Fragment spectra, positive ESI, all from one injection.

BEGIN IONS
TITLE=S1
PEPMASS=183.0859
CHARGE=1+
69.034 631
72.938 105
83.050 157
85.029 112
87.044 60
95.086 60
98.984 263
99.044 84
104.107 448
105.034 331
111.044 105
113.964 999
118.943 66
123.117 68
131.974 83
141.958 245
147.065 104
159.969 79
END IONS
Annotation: Composition C6H15O6+; not identified further. Much of the strong signal is not assigned to this ion. RT = 2.4 min

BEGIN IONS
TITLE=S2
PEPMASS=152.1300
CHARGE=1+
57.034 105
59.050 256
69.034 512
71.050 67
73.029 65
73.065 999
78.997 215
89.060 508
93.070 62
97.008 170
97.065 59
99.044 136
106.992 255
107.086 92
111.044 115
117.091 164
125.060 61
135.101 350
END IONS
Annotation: Small ions: 107.086 C8H11+, 93.070 C7H9+. RT = 2.4 min

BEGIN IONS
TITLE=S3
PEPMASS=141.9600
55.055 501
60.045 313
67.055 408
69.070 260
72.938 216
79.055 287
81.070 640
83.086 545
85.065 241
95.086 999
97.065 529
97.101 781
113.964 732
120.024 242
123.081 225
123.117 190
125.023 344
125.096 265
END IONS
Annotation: Unknown. RT = 2.4 min

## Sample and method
The study covers: Bacteria, Fungi
Acquired on: Q Exactive Plus
Material: building material coupon swab
Setting: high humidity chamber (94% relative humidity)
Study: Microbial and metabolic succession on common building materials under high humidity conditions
